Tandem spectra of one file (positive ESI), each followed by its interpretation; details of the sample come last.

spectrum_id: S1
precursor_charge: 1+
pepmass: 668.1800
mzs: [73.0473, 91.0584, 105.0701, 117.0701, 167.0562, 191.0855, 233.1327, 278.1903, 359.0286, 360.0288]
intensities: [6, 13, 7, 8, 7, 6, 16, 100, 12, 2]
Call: Low-mass fragments fit 117.0701 C9H9+, 105.0701 C8H9+. tR 172 s.

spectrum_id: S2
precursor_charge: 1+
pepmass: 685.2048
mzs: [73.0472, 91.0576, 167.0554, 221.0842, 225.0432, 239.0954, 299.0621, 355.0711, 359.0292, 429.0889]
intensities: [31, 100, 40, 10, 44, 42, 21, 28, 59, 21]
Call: Likely siloxane background ion. tR 177 s.

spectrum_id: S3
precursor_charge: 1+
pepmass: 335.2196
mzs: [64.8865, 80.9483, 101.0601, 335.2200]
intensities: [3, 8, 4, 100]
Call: Ion formula probably C18H32NaO4+. tR 179 s.

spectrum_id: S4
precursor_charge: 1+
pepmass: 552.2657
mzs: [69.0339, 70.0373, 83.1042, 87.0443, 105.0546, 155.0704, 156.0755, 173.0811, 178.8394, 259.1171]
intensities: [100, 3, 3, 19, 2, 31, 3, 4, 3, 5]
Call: [M+NH4]+ of C24H38O13, probably CC(O)CC(=O)OC(C)CC(=O)OC(C)CC(=O)OC(C)CC(=O)OC(C)CC(=O)OC(C)CC(=O)O. Class: Carboxylic acids and derivatives. tR 186 s.
Structure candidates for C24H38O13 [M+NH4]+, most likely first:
- CC(O)CC(=O)OC(C)CC(=O)OC(C)CC(=O)OC(C)CC(=O)OC(C)CC(=O)OC(C)CC(=O)O (78%)
- none of these (22%)
Peak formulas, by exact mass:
- 259.1171 C12H19O6+
- 155.0704 C8H11O3+
- 87.0443 C4H7O2+
- 69.0339 C4H5O+

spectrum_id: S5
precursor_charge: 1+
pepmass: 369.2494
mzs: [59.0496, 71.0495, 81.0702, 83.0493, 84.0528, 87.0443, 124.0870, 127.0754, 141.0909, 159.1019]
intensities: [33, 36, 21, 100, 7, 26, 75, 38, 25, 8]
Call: Ion formula probably C17H37O8+. tR 188 s.
Structure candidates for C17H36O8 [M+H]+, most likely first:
- OCCCOCC(COCCCO)(COCCCO)COCCCO (13%)
- pentaerythritol propoxylate (5/4 PO/OH), CC(O)COCC(COCC(C)O)(COCC(C)O)COCC(C)O (13%)
- none of these (74%)
Peak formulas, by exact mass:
- 159.1019 C8H15O3+
- 141.0909 C8H13O2+
- 127.0754 C7H11O2+
- 87.0443 C4H7O2+
- 83.0493 C5H7O+
- 81.0702 C6H9+
- 71.0495 C4H7O+
- 59.0496 C3H7O+

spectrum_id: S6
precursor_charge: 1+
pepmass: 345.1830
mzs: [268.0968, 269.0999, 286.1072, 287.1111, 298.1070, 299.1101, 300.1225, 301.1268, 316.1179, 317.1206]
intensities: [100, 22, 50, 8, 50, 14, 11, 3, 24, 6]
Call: Ion formula probably C19H25N2O4+. A better scan would help confirm this. tR 198 s.
Structure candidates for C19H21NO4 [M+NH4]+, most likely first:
- CCCOC(=O)c1cccc(N2C(=O)C3C4CCC(C4)C3C2=O)c1 (8%)
- CC(C)OC(=O)c1cccc(N2C(=O)C3C4CCC(C4)C3C2=O)c1 (5%)
- CC(C)OC(=O)c1cc2cc3c4c(c2oc1=O)CCCN4CCC3 (3%)
- none of these (84%)
Peak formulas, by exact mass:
- 300.1225 C17H18NO4+ (C2H7N lost)
- 286.1072 C16H16NO4+ (C3H9N lost)
- 268.0968 C16H14NO3+ (C3H11NO lost)

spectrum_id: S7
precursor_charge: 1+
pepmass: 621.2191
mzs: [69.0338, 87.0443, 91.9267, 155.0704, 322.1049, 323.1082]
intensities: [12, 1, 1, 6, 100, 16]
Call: Ion C34H34N2NaO8+, likely [2M+Na]+ of C17H17NO4; structure open. This ion alone may not settle the call. tR 198 s.
Peak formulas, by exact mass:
- 322.1049 C17H17NNaO4+
- 155.0704 C8H11O3+
- 69.0338 C4H5O+

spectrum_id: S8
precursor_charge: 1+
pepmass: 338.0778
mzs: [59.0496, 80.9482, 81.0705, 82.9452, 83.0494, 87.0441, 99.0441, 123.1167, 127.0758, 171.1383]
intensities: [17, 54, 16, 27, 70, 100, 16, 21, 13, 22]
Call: Low-mass fragments fit 127.0758 C7H11O2+, 123.1167 C9H15+, 87.0441 C4H7O2+, 81.0705 C6H9+, 59.0496 C3H7O+. tR 198 s.

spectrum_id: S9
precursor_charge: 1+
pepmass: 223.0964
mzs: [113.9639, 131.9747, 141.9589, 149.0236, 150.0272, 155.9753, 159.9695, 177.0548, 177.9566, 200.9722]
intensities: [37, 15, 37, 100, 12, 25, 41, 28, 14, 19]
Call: [M+H]+ of C12H14O4: Diethyl phthalate, CCOC(=O)c1ccccc1C(=O)OCC. Much of the strong signal is not assigned to this ion. tR 201 s.

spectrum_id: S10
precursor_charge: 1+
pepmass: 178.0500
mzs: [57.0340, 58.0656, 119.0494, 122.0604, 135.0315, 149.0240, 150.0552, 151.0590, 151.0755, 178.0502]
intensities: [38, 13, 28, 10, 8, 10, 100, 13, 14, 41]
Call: Ion C9H8NO3+, likely [M+H]+ of C9H7NO3; structure open. tR 203 s.
Peak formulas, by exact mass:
- 178.0502 precursor
- 150.0552 C8H8NO2+ (CO lost)
- 149.0240 C8H5O3+ (CH3N lost)
- 122.0604 C7H8NO+ (C2O2 lost)
- 119.0494 C8H7O+ (CHNO2 lost)
- 57.0340 C3H5O+ (C6H3NO2 lost)

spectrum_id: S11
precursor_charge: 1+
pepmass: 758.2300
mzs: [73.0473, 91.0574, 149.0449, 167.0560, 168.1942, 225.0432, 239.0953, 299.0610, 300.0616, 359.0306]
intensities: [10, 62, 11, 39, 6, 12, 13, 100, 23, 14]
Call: Likely siloxane background ion. tR 217 s.

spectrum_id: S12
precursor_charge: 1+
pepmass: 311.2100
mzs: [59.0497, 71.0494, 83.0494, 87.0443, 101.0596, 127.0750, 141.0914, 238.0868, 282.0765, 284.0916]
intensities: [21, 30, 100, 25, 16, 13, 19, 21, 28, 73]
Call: Low-mass fragments fit 87.0443 C4H7O2+, 59.0497 C3H7O+. tR 219 s.

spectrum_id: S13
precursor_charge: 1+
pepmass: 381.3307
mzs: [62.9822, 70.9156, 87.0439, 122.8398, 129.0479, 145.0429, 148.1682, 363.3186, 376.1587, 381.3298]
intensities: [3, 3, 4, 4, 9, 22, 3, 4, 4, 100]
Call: Mass differences fit H2O to 363.3186. Low-mass fragments fit 87.0439 C4H7O2+. tR 227 s.

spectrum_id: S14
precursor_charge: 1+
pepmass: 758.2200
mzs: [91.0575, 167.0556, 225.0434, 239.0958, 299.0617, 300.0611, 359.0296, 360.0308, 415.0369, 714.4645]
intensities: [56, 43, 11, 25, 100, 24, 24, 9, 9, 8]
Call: Likely siloxane background ion. tR 228 s.

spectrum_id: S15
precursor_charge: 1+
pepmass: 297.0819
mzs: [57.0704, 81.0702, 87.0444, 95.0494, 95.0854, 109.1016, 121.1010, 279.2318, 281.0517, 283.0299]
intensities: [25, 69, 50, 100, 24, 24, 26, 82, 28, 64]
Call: Low-mass fragments fit 95.0854 C7H11+, 87.0444 C4H7O2+, 81.0702 C6H9+, 57.0704 C4H9+. tR 231 s.

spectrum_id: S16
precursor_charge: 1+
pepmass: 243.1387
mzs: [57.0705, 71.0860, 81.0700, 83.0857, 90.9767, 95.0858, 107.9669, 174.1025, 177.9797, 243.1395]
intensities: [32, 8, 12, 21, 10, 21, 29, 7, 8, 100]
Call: Ion formula probably C16H19O2+. Possibly formed in the source. tR 240 s.
Peak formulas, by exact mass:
- 243.1395 precursor
- 95.0858 C7H11+ (C9H8O2 lost)
- 83.0857 C6H11+ (C10H8O2 lost)
- 81.0700 C6H9+ (C10H10O2 lost)
- 71.0860 C5H11+ (C11H8O2 lost)
- 57.0705 C4H9+ (C12H10O2 lost)

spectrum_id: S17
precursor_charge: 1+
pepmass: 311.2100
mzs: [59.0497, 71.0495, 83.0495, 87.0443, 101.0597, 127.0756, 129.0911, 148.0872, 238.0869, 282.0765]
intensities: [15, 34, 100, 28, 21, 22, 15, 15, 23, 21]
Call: Low-mass fragments fit 87.0443 C4H7O2+, 71.0495 C4H7O+, 59.0497 C3H7O+. tR 244 s.

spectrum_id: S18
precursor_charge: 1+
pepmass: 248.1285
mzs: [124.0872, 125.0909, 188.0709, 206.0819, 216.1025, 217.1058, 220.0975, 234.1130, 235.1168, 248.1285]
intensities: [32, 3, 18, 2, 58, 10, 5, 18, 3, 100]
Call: Ion C14H18NO3+, likely [M+H]+ of C14H17NO3; structure open. tR 249 s.
Peak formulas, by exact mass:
- 248.1285 precursor
- 234.1130 C13H16NO3+ (CH2 lost)
- 220.0975 C12H14NO3+ (C2H4 lost)
- 216.1025 C13H14NO2+ (CH4O lost)
- 188.0709 C11H10NO2+ (C3H8O lost)

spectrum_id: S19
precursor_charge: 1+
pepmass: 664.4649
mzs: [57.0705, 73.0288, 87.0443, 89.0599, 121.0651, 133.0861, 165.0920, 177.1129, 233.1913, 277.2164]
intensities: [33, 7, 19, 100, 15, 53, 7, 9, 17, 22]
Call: [M+NH4]+ of C34H62O11; best candidate, uncertain: Oxtoxynol-10, CC(C)(C)CC(C)(C)c1ccc(OCCOCCOCCOCCOCCOCCOCCOCCOCCOCCO)cc1. Class: Benzene and substituted derivatives. tR 251 s.
Structure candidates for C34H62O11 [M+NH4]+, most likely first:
- Oxtoxynol-10, CC(C)(C)CC(C)(C)c1ccc(OCCOCCOCCOCCOCCOCCOCCOCCOCCOCCO)cc1 (53%)
- CCCCCCCCc1ccc(OCCOCCOCCOCCOCCOCCOCCOCCOCCOCCO)cc1 (8%)
- none of these (39%)
Peak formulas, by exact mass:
- 277.2164 C18H29O2+
- 233.1913 C16H25O+
- 177.1129 C8H17O4+
- 165.0920 C10H13O2+
- 133.0861 C6H13O3+
- 121.0651 C8H9O+
- 89.0599 C4H9O2+
- 87.0443 C4H7O2+
- 73.0288 C3H5O2+
- 57.0705 C4H9+

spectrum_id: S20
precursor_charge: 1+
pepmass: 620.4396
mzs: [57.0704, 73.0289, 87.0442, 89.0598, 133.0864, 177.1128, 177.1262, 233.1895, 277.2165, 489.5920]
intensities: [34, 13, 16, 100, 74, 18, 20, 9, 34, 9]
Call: [M+NH4]+ of C32H58O10; a weak lead is CCCCCCCCc1ccc(OCCOCCOCCOCCOCCOCCOCCOCCOCCO)cc1 or something close to it. tR 252 s.
Structure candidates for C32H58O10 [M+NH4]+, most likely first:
- Igepal CA, CC(C)(C)CC(C)(C)c1ccc(OCCOCCOCCOCCOCCOCCOCCOCCOCCO)cc1 (30%)
- CCCCCCCCc1ccc(OCCOCCOCCOCCOCCOCCOCCOCCOCCO)cc1 (28%)
- none of these (42%)
Peak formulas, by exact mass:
- 277.2165 C18H29O2+
- 233.1895 C16H25O+
- 177.1128 C8H17O4+
- 133.0864 C6H13O3+
- 89.0598 C4H9O2+
- 87.0442 C4H7O2+
- 73.0289 C3H5O2+
- 57.0704 C4H9+

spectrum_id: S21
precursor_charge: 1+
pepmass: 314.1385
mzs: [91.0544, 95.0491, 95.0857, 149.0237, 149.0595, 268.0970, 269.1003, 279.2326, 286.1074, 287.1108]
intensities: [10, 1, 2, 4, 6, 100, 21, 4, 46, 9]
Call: Likely Coumarin 314, CCOC(=O)c1cc2cc3c4c(c2oc1=O)CCCN4CCC3 or a close isomer (C18H19NO4, [M+H]+). Class: Coumarins and derivatives. tR 264 s.
Structure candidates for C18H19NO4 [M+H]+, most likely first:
- Coumarin 314, CCOC(=O)c1cc2cc3c4c(c2oc1=O)CCCN4CCC3 (44%)
- none of these (56%)
Peak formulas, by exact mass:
- 286.1074 C16H16NO4+ (C2H4 lost)
- 268.0970 C16H14NO3+ (C2H6O lost)
- 149.0595 C9H9O2+ (C9H11NO2 lost)
- 91.0544 C7H7+

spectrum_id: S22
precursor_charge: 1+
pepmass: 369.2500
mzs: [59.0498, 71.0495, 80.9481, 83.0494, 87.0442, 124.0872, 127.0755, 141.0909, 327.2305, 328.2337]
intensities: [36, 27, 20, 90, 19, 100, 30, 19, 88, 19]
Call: Low-mass fragments fit 87.0442 C4H7O2+, 71.0495 C4H7O+, 59.0498 C3H7O+. tR 266 s.

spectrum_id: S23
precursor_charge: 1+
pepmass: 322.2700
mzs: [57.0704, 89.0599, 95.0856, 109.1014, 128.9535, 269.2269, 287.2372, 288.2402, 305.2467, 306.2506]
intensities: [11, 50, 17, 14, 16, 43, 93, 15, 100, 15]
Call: Low-mass fragments fit 109.1014 C8H13+, 95.0856 C7H11+, 89.0599 C4H9O2+, 57.0704 C4H9+. tR 268 s.

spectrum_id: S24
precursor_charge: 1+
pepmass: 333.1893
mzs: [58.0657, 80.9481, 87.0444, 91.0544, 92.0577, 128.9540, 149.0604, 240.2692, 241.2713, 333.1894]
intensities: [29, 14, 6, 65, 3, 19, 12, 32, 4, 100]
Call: Low-mass fragments fit 91.0544 C7H7+, 87.0444 C4H7O2+, 58.0657 C3H8N+. tR 268 s.

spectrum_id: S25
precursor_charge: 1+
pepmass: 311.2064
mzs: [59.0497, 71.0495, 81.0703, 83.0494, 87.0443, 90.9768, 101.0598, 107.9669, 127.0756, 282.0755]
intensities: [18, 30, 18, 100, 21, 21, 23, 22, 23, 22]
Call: Low-mass fragments fit 87.0443 C4H7O2+, 81.0703 C6H9+, 71.0495 C4H7O+, 59.0497 C3H7O+. Candidate ion formulas, none certain: C14H31O7+ (score 0.16, explains 68%). tR 272 s.

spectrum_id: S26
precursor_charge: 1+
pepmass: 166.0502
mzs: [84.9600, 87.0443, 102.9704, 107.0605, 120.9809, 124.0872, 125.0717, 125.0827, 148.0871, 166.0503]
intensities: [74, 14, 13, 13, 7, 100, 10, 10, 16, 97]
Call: Ion formula probably C8H8NO3+. This spectrum alone may not be enough to confirm it. Much of the strong signal is not assigned to this ion. tR 273 s.

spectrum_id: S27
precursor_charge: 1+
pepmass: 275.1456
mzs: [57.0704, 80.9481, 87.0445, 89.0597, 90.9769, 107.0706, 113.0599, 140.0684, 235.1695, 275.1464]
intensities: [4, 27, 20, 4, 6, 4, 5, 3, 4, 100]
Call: Low-mass fragments fit 107.0706 C4H11O3+, 89.0597 C4H9O2+, 57.0704 C4H9+. tR 273 s.

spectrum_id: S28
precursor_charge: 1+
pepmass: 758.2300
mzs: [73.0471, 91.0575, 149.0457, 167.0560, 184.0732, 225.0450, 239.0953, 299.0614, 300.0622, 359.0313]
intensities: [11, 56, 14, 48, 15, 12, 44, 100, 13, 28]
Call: Likely siloxane background ion. tR 274 s.

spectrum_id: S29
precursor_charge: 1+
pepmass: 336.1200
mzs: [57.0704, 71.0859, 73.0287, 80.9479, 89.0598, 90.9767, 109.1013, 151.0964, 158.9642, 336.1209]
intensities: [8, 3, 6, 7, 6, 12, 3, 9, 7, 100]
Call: Ion formula probably C18H19NNaO4+. tR 286 s.
Peak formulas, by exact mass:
- 336.1209 precursor
- 109.1013 C8H13+
- 73.0287 C3H5O2+
- 71.0859 C5H11+
- 57.0704 C4H9+

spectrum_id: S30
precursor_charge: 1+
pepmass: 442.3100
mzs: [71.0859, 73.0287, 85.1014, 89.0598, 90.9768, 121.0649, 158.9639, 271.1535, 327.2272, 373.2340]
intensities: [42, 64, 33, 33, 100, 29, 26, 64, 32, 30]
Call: Low-mass fragments fit 89.0598 C4H9O2+, 85.1014 C6H13+, 73.0287 C3H5O2+, 71.0859 C5H11+. tR 289 s.

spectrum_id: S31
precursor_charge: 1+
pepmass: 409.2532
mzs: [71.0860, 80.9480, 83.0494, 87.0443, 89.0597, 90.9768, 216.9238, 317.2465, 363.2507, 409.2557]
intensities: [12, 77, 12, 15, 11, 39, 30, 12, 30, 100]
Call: Low-mass fragments fit 89.0597 C4H9O2+, 87.0443 C4H7O2+, 71.0860 C5H11+. tR 289 s.

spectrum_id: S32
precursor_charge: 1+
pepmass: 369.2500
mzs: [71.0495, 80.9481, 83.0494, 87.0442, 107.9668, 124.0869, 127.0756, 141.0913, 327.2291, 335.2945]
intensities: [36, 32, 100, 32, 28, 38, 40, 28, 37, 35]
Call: Low-mass fragments fit 87.0442 C4H7O2+, 71.0495 C4H7O+. Candidate ion formulas, none certain: C18H33N4O4+ (score 0.11, explains 72%). tR 290 s.

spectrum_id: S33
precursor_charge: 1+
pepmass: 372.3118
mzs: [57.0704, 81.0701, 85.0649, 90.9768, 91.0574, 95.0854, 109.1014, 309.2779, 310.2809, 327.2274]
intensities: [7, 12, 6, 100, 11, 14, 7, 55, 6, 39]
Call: Ion formula probably C21H42NO4+. Much of the strong signal is not assigned to this ion. tR 290 s.

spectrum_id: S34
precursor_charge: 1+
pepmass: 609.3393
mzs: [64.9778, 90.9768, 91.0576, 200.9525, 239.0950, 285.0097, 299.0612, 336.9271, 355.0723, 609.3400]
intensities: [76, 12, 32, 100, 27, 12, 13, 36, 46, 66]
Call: Composition C34H50NaO8+; not identified further. This ion alone may not settle the call. Much of the strong signal is not assigned to this ion. tR 291 s.

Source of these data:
Source: Homo sapiens
Acquired on: Q Exactive
Sample metadata: method: C18 reverse phase, positive ESI, Q Exactive; run type: standard; extract: ethanol-water (9:1)
